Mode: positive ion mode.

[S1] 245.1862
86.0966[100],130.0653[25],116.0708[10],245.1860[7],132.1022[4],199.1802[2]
Tentatively Leucylleucine, CC(C)CC(N)C(=O)NC(CC(C)C)C(=O)O or a related isomer (C12H24N2O3, [M+H]+). Estimated probability 0.53. Elutes at 1.7 min.
Candidates for C12H24N2O3 [M+H]+, with the chance of each: Leucylleucine, CC(C)CC(N)C(=O)NC(CC(C)C)C(=O)O, p=0.43; H-Leu-Ile-OH, CCC(C)C(NC(=O)C(N)CC(C)C)C(=O)O, p=0.11; H-Ile-Leu-OH, CCC(C)C(N)C(=O)NC(CC(C)C)C(=O)O, p=0.06; none of these, p=0.40
Fragment ions: 245.1860: C12H25N2O3+ precursor; 130.0653: C9H8N+; 116.0708: C5H10NO2+; 86.0966: C5H12N+

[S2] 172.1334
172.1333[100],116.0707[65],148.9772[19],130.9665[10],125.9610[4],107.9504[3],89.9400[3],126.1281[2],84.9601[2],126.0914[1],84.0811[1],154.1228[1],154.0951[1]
Ion C9H18NO2+, likely [M+H]+ of C9H17NO2; structure open. Estimated probability 0.70. Elutes at 1.8 min.
Fragment ions: 172.1333: C9H18NO2+ precursor; 116.0707: C5H10NO2+ (C4H8 lost)

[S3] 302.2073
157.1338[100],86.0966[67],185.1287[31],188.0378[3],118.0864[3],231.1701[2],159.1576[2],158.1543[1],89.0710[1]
Tentatively Ala-Ile-Val, CCC(C)C(NC(=O)C(C)N)C(=O)NC(C(=O)O)C(C)C or a related isomer (C14H27N3O4, [M+H]+). Estimated probability 0.59. Elutes at 1.7 min.
Candidates for C14H27N3O4 [M+H]+, with the chance of each: Ala-Ile-Val, CCC(C)C(NC(=O)C(C)N)C(=O)NC(C(=O)O)C(C)C, p=0.59; Ala-Leu-Val, CC(C)CC(NC(=O)C(C)N)C(=O)NC(C(=O)O)C(C)C, p=0.06; none of these, p=0.35
Fragment ions: 185.1287: C9H17N2O2+; 157.1338: C8H17N2O+; 86.0966: C5H12N+

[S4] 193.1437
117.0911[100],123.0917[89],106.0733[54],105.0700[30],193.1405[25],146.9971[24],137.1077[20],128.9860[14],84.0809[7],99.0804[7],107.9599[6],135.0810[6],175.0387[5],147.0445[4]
Ion formula C9H21O4+; adduct and structure open. A better scan would help confirm this. Elutes at 1.9 min.

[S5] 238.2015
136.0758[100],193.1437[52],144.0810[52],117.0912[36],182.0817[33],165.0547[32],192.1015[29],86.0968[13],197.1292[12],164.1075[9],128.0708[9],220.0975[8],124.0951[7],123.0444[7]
Best ion formula, uncertain: C11H28NO4+. A better scan would help confirm this. Some main peaks are unassigned, so the spectrum may be mixed. Elutes at 1.9 min.

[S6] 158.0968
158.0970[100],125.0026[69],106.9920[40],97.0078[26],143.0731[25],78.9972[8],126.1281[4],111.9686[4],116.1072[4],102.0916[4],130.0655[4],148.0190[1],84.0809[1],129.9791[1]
Ion formula C11H12N+; adduct and structure open. Possibly formed in the source. Elutes at 1.9 min.

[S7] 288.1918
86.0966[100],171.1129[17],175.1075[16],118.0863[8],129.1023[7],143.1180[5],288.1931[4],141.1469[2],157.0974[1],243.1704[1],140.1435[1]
Tentatively Ile-Gly-Val, CCC(C)C(N)C(=O)NCC(=O)NC(C(=O)O)C(C)C or a related isomer (C13H25N3O4, [M+H]+). Estimated probability 0.57. Elutes at 1.8 min.
Candidates for C13H25N3O4 [M+H]+, with the chance of each: Ile-Gly-Val, CCC(C)C(N)C(=O)NCC(=O)NC(C(=O)O)C(C)C, p=0.57; Leu-Gly-Val, CC(C)CC(N)C(=O)NCC(=O)NC(C(=O)O)C(C)C, p=0.06; none of these, p=0.37
Fragment ions: 288.1931: C13H26N3O4+ precursor; 175.1075: C7H15N2O3+; 171.1129: C8H15N2O2+; 143.1180: C7H15N2O+; 129.1023: C6H13N2O+; 118.0863: C5H12NO2+; 86.0966: C5H12N+

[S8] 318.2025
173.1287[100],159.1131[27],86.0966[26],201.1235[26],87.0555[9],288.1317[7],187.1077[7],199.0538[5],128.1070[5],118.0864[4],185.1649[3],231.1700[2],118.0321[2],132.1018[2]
Tentatively Ser-Val-Leu, CC(C)CC(NC(=O)C(NC(=O)C(N)CO)C(C)C)C(=O)O or a related isomer (C14H27N3O5, [M+H]+). Class: Carboxylic acids and derivatives. Estimated probability 0.51. Elutes at 1.8 min.
Candidates for C14H27N3O5 [M+H]+, with the chance of each: Ser-Val-Ile, CCC(C)C(NC(=O)C(NC(=O)C(N)CO)C(C)C)C(=O)O, p=0.20; Ser-Val-Leu, CC(C)CC(NC(=O)C(NC(=O)C(N)CO)C(C)C)C(=O)O, p=0.15; Ser-Leu-Val, CC(C)CC(NC(=O)C(N)CO)C(=O)NC(C(=O)O)C(C)C, p=0.07; none of these, p=0.58
Fragment ions: 201.1235: C9H17N2O3+; 187.1077: C8H15N2O3+; 173.1287: C8H17N2O2+; 159.1131: C7H15N2O2+; 128.1070: C7H14NO+; 87.0555: C3H7N2O+; 86.0966: C5H12N+

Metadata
Source: Amycolatopsis
Acquired on: Q-Exactive
Preparation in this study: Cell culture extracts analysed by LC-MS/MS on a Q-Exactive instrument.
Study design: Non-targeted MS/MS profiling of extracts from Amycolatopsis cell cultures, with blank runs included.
Method: Q-Exactive LC-MS/MS
Material: cell culture extract
Dataset: Amycolatopsis Extracts
MassIVE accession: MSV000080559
